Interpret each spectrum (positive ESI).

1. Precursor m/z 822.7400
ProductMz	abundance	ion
521.507	29
522.513	81
523.501	85
549.536	50
550.541	71
551.542	100	C36H71O3+
576.544	44
577.544	65
605.578	18
805.776	40
Assignment: Ion formula probably C51H100NO6+. A better scan would help confirm this. Observed at 65.9 min.

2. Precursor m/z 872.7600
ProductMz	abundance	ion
524.500	17	C33H66NO3+
525.493	15
550.506	28
551.506	25	C35H67O4+
573.503	22	C34H69O6+
598.499	14	C35H68NO6+
599.510	20
603.545	16
627.541	19
855.771	100
Assignment: Ion formula probably C55H102NO6+. Likely class: Glycerolipids. Observed at 65.9 min.

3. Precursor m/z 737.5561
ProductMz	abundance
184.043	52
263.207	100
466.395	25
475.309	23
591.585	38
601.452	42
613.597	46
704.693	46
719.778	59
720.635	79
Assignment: Ion formula probably C42H78N2O6P+. A better scan would help confirm this. Observed at 66.0 min.

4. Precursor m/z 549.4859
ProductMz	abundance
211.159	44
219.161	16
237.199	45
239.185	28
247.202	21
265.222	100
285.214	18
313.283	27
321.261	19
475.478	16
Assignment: Ion formula C35H65O4+; adduct and structure open. A better scan would help confirm this. Some main peaks are unassigned, so the spectrum may be mixed. Observed at 66.0 min.

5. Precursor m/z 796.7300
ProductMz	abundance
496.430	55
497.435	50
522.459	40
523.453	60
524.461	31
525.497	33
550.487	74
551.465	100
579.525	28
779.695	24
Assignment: Ion formula probably C49H98NO6+. Observed at 66.0 min.

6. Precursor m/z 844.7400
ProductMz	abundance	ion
184.010	7
287.198	9	C19H27O2+
523.493	100
524.133	4
571.515	21
577.569	29	C42H73+
599.507	16	C39H67O4+
659.622	7	C40H83O6+
809.746	3
827.760	48
Assignment: Ion formula probably C53H98NO6+. Observed at 66.1 min.

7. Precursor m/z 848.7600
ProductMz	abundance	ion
547.536	20
548.513	54
549.513	62
550.543	10
551.548	10
575.548	34
576.544	81
577.546	100
603.562	13	C36H75O6+
831.793	43
Assignment: Ion formula probably C53H102NO6+. A better scan would help confirm this. Observed at 66.1 min.

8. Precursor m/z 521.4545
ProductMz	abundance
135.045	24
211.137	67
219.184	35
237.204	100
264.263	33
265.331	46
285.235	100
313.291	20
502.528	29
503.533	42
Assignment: Ion formula probably C33H61O4+. A better scan would help confirm this. Some main peaks are unassigned, so the spectrum may be mixed. Observed at 66.3 min.

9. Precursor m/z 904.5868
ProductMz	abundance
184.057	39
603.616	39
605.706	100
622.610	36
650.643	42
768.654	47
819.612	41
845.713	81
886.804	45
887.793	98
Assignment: Ion formula probably C47H87NO13P+. Observed at 66.3 min.

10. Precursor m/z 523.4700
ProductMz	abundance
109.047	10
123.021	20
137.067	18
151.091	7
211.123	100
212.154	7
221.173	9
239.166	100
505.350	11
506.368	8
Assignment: Ion formula C33H63O4+; adduct and structure open. A better scan would help confirm this. Observed at 66.4 min.

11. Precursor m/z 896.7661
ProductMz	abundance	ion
285.203	5	C16H29O4+
313.247	5
549.521	29	C36H69O3+
575.540	9	C38H71O3+
577.538	100	C41H69O+
578.157	4
597.507	17	C36H69O6+
623.525	23	C38H71O6+
625.567	8
879.768	61
Assignment: Ion formula probably C57H102NO6+. Likely class: Glycerolipids. Observed at 66.4 min.

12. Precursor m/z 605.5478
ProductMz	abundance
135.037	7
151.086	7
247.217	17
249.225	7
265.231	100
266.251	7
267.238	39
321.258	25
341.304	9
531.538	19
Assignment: Ion formula C39H73O4+; adduct and structure open. A better scan would help confirm this. Observed at 66.5 min.

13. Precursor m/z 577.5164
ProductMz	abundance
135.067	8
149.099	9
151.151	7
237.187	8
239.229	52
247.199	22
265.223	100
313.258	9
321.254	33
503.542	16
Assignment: Ion formula probably C37H69O4+. A better scan would help confirm this. Some main peaks are unassigned, so the spectrum may be mixed. Observed at 66.6 min.

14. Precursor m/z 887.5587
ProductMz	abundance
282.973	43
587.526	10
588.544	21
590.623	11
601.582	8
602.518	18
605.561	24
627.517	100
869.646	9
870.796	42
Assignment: C45H85NaO13P+; most likely C45H85O13P as [M+Na]+. No structure assigned. Likely class: Glycerophospholipids. A better scan would help confirm this. Observed at 66.7 min.

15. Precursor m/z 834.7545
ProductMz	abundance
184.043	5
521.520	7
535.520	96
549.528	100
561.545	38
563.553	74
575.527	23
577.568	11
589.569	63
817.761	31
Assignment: Ion formula C52H100NO6+; adduct and structure open. A better scan would help confirm this. Observed at 66.8 min.

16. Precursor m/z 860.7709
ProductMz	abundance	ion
184.025	6	C7H6NO5+
547.521	5
561.514	100	C33H69O6+
562.193	4
563.531	7
575.516	80
589.543	95	C35H73O6+
601.538	4
603.556	20	C36H75O6+
843.754	38
Assignment: Ion formula C54H102NO6+; adduct and structure open. Likely class: Glycerolipids. A better scan would help confirm this. Observed at 66.8 min.

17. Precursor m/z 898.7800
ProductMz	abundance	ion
549.505	21	C39H65O+
551.529	11
552.538	27	C35H70NO3+
553.524	23	C35H69O4+
575.511	11
599.527	29	C36H71O6+
625.528	20
627.543	12
653.575	10	C40H77O6+
881.769	100
Assignment: Ion formula probably C57H104NO6+. Observed at 66.9 min.

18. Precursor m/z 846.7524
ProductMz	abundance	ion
523.479	29
547.477	37
549.493	41	C35H65O4+
551.513	28
573.508	100	C34H69O6+
575.525	55	C34H71O6+
577.527	77
601.504	29
811.727	23
829.715	83
Assignment: Ion formula probably C53H100NO6+. Likely class: Glycerolipids. Observed at 66.9 min.

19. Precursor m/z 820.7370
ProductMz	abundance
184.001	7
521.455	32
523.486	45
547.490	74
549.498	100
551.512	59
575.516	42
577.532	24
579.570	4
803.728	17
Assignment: Ion formula probably C51H98NO6+. A better scan would help confirm this. Observed at 66.9 min.

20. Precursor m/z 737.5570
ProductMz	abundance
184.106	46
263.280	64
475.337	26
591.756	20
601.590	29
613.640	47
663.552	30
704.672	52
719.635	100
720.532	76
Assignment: Ion formula probably C42H78N2O6P+. A better scan would help confirm this. Observed at 67.0 min.

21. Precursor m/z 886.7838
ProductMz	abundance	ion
575.519	9	C34H71O6+
577.531	39
587.505	92	C38H67O4+
589.542	54	C35H73O6+
601.546	68	C36H73O6+
603.525	15
613.536	10	C37H73O6+
615.544	15
851.776	13
869.761	100	C56H101O6+ loss of NH3
Assignment: Ion formula probably C56H104NO6+. Observed at 67.1 min.

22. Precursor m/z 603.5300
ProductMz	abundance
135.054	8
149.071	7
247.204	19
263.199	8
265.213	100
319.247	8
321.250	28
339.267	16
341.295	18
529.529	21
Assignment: Ion formula C39H71O4+; adduct and structure open. A better scan would help confirm this. Some main peaks are unassigned, so the spectrum may be mixed. Observed at 67.2 min.

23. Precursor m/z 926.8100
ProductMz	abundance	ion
577.555	8	C38H73O3+
578.551	18	C37H72NO3+
579.564	17	C38H75O3+
604.584	14	C43H74N+
605.563	15	C43H73O+
626.556	17	C41H72NO3+
627.549	19	C38H75O6+
652.562	12	C43H74NO3+
653.574	17	C40H77O6+
909.789	100	C59H105O6+ loss of NH3
Assignment: Ion formula probably C59H108NO6+. Observed at 67.2 min.

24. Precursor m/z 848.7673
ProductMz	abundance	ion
549.513	100
550.199	4
575.558	14
577.562	17
603.569	40	C40H75O3+
831.793	16
Assignment: Ion formula C53H102NO6+; adduct and structure open. Likely class: Glycerolipids. A better scan would help confirm this. Observed at 67.2 min.

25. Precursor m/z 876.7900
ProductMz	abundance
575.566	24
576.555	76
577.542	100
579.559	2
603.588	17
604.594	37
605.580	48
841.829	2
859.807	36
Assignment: Ion formula C55H104NO6+; adduct and structure open. Likely class: Glycerolipids. What was isolated is the M+2 isotope of that ion. Observed at 67.3 min.

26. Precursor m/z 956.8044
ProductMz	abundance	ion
609.530	6
611.578	19	C42H75O2+
625.618	7	C40H81O4+
626.550	13	C41H72NO3+
673.546	19
674.548	36	C45H72NO3+
675.602	3	C47H79O2+
699.579	9
939.826	22
956.809	100	C63H106NO5+ precursor
Assignment: Ion formula probably C63H106NO5+. A better scan would help confirm this. Observed at 67.4 min.

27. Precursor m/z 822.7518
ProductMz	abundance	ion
495.465	3
523.502	93	C34H67O3+
524.217	3
549.500	96
550.214	4
551.523	6
577.524	100	C37H69O4+
578.165	4
805.762	13
Assignment: C51H100NO6+; most likely C51H96O6 as [M+NH4]+. No structure assigned. Observed at 67.4 min.

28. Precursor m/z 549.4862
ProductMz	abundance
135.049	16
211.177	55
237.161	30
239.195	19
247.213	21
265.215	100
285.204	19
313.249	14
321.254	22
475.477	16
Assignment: Ion formula probably C35H65O4+. A better scan would help confirm this. Observed at 67.4 min.

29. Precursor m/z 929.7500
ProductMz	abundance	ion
577.578	5
599.548	50
625.558	16
645.531	6	C44H69O3+
647.548	100
648.480	4
651.669	5	C43H87O3+
673.550	78
675.691	6
912.810	5
Assignment: Ion formula C59H102NaO6+; adduct and structure open. Likely class: Glycerolipids. A better scan would help confirm this. Observed at 67.5 min.

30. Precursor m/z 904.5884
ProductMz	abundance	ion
573.555	18
574.509	19
599.602	14	C38H79O4+
600.521	24
620.514	10
621.563	14
622.513	24	C34H73NO6P+
647.516	47
648.536	100
887.803	11
Assignment: Ion formula probably C47H87NO13P+. Observed at 67.5 min.

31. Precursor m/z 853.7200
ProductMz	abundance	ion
549.512	11
571.504	100
572.493	31
577.548	6
597.523	40
598.517	14
599.529	41	C36H71O6+
600.529	13
625.551	30
626.559	11
Assignment: Ion formula probably C53H98NaO6+. Observed at 67.5 min.

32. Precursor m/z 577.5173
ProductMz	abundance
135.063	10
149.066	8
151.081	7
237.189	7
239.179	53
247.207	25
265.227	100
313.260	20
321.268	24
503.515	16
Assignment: Ion formula C37H69O4+; adduct and structure open. A better scan would help confirm this. Observed at 67.6 min.

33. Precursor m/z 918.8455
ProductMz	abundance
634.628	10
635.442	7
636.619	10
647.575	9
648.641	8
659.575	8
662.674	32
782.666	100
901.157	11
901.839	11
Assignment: Ion formula probably C58H112NO6+. Observed at 67.7 min.

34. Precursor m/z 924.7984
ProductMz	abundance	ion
313.214	8	C21H29O2+
577.538	77	C41H69O+
603.581	21	C44H75+
605.586	16	C40H77O3+
623.560	10	C39H75O5+
625.517	33	C41H69O4+
651.561	24	C40H75O6+
653.632	7
889.778	6
907.835	100
Assignment: Ion formula probably C59H106NO6+. Observed at 67.8 min.

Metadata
Species: Homo sapiens
Acquired on: LTQ Orbitrap Velos
Preparation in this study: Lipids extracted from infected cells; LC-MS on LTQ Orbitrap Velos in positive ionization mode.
Dose: MOI 5
Treatment: mock infection
Material: cells
Method: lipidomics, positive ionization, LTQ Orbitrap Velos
Time: 60 h post-infection
Strain: 2B4
Dataset: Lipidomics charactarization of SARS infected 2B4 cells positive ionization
